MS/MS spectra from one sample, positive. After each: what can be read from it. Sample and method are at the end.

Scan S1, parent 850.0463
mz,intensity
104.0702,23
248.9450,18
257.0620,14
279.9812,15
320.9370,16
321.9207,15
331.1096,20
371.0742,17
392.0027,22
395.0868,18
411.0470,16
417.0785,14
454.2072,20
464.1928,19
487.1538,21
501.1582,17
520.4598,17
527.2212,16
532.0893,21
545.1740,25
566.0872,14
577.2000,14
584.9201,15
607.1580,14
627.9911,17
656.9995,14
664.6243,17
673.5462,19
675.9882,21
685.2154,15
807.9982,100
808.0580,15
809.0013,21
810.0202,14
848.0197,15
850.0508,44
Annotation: Losses from the precursor: C3H6 to 807.9982. Small ions: 104.0702 C4H10NO2+. Formula: undetermined. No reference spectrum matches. It comes off at 2.1 min.

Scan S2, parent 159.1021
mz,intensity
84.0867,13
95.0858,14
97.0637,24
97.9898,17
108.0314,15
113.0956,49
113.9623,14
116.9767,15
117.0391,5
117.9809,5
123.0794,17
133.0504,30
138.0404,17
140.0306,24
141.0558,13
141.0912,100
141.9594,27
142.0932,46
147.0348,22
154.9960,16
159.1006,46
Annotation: C8H15O3+; most likely C8H14O3 as [M+H]+. No structure assigned. It comes off at 2.3 min.

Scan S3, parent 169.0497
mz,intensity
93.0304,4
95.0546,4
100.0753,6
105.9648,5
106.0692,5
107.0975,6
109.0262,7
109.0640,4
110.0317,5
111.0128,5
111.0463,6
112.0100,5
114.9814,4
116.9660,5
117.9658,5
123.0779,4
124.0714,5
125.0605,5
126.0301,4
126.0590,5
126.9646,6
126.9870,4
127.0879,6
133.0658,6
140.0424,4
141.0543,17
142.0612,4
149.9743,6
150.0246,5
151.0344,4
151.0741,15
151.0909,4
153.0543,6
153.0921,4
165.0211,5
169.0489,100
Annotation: The ion is C8H9O4+. It comes off at 2.2 min.

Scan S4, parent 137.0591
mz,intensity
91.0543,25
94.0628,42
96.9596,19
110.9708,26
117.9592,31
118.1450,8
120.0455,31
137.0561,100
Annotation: Losses from the precursor: CH2O2 to 91.0543. Small ions: 91.0543 C7H7+. Often a marker: 91.0543 (benzyl or tropylium); isomers are possible. Formula: undetermined. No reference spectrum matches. It comes off at 2.1 min.

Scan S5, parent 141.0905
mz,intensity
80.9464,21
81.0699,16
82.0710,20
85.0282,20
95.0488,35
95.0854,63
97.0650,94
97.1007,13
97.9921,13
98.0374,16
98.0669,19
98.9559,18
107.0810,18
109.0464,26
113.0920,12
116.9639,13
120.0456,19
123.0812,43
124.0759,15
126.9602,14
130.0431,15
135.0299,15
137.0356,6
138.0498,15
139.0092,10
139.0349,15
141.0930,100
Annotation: Losses from the precursor: CH2O2 to 95.0854, C2H6O to 95.0488, C4H8 to 85.0282, C2H4O2 to 81.0699. Formula candidates: C8H13O2+ 0.79. Assuming C8H13O2+: assigned ions: 123.0812 C8H11O+, 97.1007 C7H13+, 97.0650 C6H9O+, 95.0854 C7H11+, 95.0488 C6H7O+, 85.0282 C4H5O2+, 81.0699 C6H9+. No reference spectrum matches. It comes off at 2.3 min.

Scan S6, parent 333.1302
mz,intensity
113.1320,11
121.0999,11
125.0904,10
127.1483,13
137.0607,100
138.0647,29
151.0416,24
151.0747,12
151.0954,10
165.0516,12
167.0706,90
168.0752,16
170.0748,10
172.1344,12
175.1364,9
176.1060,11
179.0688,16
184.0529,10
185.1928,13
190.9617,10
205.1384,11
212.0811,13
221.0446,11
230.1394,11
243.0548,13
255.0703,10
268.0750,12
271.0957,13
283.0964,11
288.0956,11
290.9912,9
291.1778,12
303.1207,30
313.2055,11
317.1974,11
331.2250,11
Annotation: Tentative composition C16H22NaO6+. Another ion of the same compound would help confirm this. (p = 0.72). It comes off at 2.9 min.
Peak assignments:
- 303.1207: C15H20NaO5+
- 288.0956: C14H17NaO5+•
- 221.0446: C11H9O5+
- 212.0811: C12H13NaO2+•
- 179.0688: C8H12NaO3+
- 167.0706: C9H11O3+
- 165.0516: C7H10NaO3+
- 151.0954: C6H15O4+
- 151.0747: C9H11O2+
- 137.0607: C8H9O2+
- 127.1483: C9H19+
- 113.1320: C8H17+

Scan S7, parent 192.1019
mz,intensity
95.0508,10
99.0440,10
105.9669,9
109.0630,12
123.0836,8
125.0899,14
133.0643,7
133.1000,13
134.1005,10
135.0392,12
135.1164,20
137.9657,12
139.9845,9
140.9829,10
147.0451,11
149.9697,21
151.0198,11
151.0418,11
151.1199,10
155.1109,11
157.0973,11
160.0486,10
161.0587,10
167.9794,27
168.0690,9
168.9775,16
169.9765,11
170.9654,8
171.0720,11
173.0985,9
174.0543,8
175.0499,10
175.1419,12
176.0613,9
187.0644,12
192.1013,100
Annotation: Tentative composition C11H14NO2+. Much of the strong signal is not assigned to this ion. It comes off at 2.7 min.

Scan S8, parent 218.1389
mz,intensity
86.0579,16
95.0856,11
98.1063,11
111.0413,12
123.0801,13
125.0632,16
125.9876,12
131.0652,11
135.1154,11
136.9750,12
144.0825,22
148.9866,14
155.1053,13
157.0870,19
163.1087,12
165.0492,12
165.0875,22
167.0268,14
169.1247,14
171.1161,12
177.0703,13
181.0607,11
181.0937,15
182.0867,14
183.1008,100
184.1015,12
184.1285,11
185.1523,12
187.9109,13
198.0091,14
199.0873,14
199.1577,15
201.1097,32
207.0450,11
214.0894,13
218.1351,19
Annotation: The ion is C10H20NO4+. Much of the strong signal is not assigned to this ion. It comes off at 2.5 min.

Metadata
Organism or sample type: Homo sapiens
Mass spectrometer: maXis
Material: house wall surface swab
Data set: Amazon urbanization skin and environmental samples
MassIVE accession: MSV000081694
